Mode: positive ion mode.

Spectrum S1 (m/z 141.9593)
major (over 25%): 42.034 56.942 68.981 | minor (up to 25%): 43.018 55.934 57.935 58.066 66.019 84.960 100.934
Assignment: Likely inorganic or metal-containing ion. It comes off at 190 s.

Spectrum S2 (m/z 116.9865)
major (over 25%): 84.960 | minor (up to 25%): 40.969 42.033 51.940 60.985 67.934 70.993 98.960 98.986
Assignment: Likely inorganic or metal-containing ion. It comes off at 192 s.

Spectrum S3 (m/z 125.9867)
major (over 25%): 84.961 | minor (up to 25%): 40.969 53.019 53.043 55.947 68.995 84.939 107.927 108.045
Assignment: Likely inorganic or metal-containing ion. A better scan would help confirm this. It comes off at 127 s.

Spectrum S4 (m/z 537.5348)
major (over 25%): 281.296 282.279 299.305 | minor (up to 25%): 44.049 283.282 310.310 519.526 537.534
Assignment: Tentatively N-[2-(hexadecanoylamino)ethyl]hexadecanamide, CCCCCCCCCCCCCCCC(=O)NCCNC(=O)CCCCCCCCCCCCCCC or a related isomer (C34H68N2O2, [M+H]+). Class: Fatty Acyls. It comes off at 165 s.
Possible structures for C34H68N2O2 [M+H]+ (probability): N-[2-(hexadecanoylamino)ethyl]hexadecanamide, CCCCCCCCCCCCCCCC(=O)NCCNC(=O)CCCCCCCCCCCCCCC, p=68%; other, p=32%
Annotated peaks: 44.049 C2H6N+; 281.296 C18H37N2+; 282.279 C18H36NO+; 299.305 C18H39N2O+; 537.534 C34H69N2O2+ (precursor)

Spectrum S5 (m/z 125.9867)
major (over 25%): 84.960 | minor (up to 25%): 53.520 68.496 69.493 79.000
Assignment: Likely inorganic or metal-containing ion. A better scan would help confirm this. It comes off at 143 s.

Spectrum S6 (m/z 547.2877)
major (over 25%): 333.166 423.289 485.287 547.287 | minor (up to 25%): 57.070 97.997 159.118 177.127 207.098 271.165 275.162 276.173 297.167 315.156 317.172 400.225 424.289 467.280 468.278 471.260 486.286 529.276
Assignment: Tentatively CC=C(C)CC(C=C(C)C(O)C(C)C=C(C)C(O)C(C)C=CC(O)CC=CC(O)C(O)C(=O)O)C(=O)O or a related isomer (C28H44O9, [M+Na]+). It comes off at 152 s.
Possible structures for C28H44O9 [M+Na]+ (probability): CC=C(C)CC(C=C(C)C(O)C(C)C=C(C)C(O)C(C)C=CC(O)CC=CC(O)C(O)C(=O)O)C(=O)O, p=34%; other, p=66%
Annotated peaks: 57.070 C4H9+; 177.127 C12H17O+; 207.098 C10H16NaO3+; 423.289 C26H40NaO3+; 467.280 C27H40NaO5+ (CH4O4 lost); 485.287 C27H42NaO6+ (CH2O3 lost); 529.276 C28H42NaO8+ (H2O lost); 547.287 C28H44NaO9+ (precursor)

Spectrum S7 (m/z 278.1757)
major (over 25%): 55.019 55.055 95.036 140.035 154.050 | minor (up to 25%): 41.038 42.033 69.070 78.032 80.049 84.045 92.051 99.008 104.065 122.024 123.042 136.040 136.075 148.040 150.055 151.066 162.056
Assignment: Ion formula probably C16H24NO3+. It comes off at 156 s.
Possible structures for C16H23NO3 [M+H]+ (probability): Cordypyridone B, C=CC1(C)CC(C)CC(C)C1c1c(O)ccn(O)c1=O, p=10%; CC1CC(C)C2c3c(ccn(O)c3=O)OC(C)C2(C)C1, p=10%; Hypocrellutin A, CC1CC(C)C2c3c(ccn(O)c3=O)OC(C)(C1)C2C, p=4%; C=CCC1CC(C)CC(C)C1c1c(O)ccn(O)c1=O, p=3%; other, p=73%
Annotated peaks: 41.038 C3H5+; 42.033 C2H4N+; 55.019 C3H3O+; 55.055 C4H7+; 69.070 C5H9+; 78.032 C5H4N+; 80.049 C5H6N+; 84.045 C4H6NO+; 92.051 C6H6N+; 99.008 C4H3O3+; 122.024 C6H4NO2+; 123.042 C7H7O2+; 136.040 C7H6NO2+; 136.075 C8H10NO+; 140.035 C6H6NO3+; 148.040 C8H6NO2+; 150.055 C8H8NO2+; 154.050 C7H8NO3+; 162.056 C9H8NO2+

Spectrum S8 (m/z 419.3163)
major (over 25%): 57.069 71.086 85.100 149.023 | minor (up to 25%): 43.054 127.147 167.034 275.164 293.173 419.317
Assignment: Likely Diisononyl phthalate, CC(C)CCCCCCOC(=O)c1ccccc1C(=O)OCCCCCCC(C)C or a close isomer (C26H42O4, [M+H]+). Class: Benzene and substituted derivatives. A better scan would help confirm this. It comes off at 162 s.
Possible structures for C26H42O4 [M+H]+ (probability): Diisononyl phthalate, CC(C)CCCCCCOC(=O)c1ccccc1C(=O)OCCCCCCC(C)C, p=71%; Bis(3,5,5-trimethylhexyl) phthalate, CC(CCOC(=O)c1ccccc1C(=O)OCCC(C)CC(C)(C)C)CC(C)(C)C, p=7%; other, p=22%
Annotated peaks: 43.054 C3H7+; 57.069 C4H9+; 71.086 C5H11+; 85.100 C6H13+; 127.147 C9H19+; 149.023 C8H5O3+; 167.034 C8H7O4+; 275.164 C17H23O3+; 293.173 C17H25O4+; 419.317 C26H43O4+ (precursor)

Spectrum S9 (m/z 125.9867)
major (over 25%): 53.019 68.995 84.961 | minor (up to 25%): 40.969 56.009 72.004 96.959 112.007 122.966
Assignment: Likely inorganic or metal-containing ion. A better scan would help confirm this. It comes off at 192 s.

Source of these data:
Organism or sample type: Penicillium chermesinum
Instrument: 6545 Q-TOF LC/MS
Time: 11 days
Strain: DTO 375-B7
Medium: CY30
Extract: diluted in acetonitrile
Genotype: wild type
Study: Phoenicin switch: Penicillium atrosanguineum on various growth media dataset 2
Tags: Penicillium, phoenicin
